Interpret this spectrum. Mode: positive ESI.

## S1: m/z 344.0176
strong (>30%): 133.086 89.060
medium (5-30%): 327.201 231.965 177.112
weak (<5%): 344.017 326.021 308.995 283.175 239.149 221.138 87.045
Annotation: By mass alone: 133.086 C6H13O3+, 89.060 C4H9O2+. It comes off at 3.2 min.

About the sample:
Source given for the study: environmental samples
Instrument: Q Exactive
Study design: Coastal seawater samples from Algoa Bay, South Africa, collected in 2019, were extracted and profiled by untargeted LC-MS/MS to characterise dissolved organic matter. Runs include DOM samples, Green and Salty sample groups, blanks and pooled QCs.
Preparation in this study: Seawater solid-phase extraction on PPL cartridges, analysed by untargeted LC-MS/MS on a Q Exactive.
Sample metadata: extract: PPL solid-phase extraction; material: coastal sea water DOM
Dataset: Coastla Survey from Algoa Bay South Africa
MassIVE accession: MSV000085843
